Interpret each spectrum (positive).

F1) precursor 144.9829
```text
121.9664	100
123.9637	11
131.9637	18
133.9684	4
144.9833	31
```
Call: Reads as inorganic or metal-containing ion. Estimated probability 0.80. Eluted at 580 s.

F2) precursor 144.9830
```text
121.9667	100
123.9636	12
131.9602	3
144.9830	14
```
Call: Reads as inorganic or metal-containing ion. Estimated probability 0.80. Eluted at 581 s.

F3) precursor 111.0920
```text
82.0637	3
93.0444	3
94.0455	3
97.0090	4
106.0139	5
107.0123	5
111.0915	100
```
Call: Ion formula probably C6H11N2+. Eluted at 591 s.

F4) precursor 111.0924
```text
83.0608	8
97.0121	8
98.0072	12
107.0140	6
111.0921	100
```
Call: Ion formula probably C6H11N2+. This scan alone may not settle the call. Eluted at 592 s.

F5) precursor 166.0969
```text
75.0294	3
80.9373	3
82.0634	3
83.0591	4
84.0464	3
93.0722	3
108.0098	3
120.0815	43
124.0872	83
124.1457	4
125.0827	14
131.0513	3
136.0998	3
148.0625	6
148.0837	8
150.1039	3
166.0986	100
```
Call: C8H12N3O+; most likely C8H11N3O as [M+H]+. No structure assigned. This scan alone may not settle the call. Estimated probability 0.78. Eluted at 593 s.
Assigned peaks: 124.0872 = C6H10N3+ (C2H2O lost) | 166.0986 = C8H12N3O+ precursor

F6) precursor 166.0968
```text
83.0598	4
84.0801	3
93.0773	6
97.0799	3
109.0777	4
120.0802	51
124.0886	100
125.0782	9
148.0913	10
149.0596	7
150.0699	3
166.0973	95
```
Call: C8H12N3O+; most likely C8H11N3O as [M+H]+. No structure assigned. Eluted at 593 s.

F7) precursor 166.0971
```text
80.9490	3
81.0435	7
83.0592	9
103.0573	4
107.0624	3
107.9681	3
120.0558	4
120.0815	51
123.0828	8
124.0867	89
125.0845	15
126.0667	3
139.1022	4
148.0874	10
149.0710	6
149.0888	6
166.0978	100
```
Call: C8H12N3O+; most likely C8H11N3O as [M+H]+. No structure assigned. Estimated probability 0.80. Eluted at 594 s.
Assigned peaks: 120.0558 = C6H6N3+ (C2H6O lost) | 124.0867 = C6H10N3+ (C2H2O lost) | 148.0874 = C8H10N3+ (H2O lost) | 149.0710 = C8H9N2O+ (NH3 lost) | 166.0978 = C8H12N3O+ precursor
Chance of each structure for C8H11N3O [M+H]+: N-(4,6-dimethylpyrimidin-2-yl)acetamide, CC(=O)Nc1nc(C)cc(C)n1, p=0.10 | something else, p=0.90

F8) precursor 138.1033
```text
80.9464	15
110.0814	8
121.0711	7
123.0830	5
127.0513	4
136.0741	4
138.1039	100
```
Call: Ion formula probably C7H12N3+. This scan alone may not settle the call. Eluted at 596 s.

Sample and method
Organism: Escherichia coli
Acquired on: maXis 4G
Preparation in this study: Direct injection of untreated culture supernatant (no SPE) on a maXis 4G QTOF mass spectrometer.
Material: culture supernatant
Method: direct injection, maXis 4G
Setting: American Gut bloom isolates
Extract: untreated, no SPE
Data set: AMG Bloom Attack untreated supernatant
Repository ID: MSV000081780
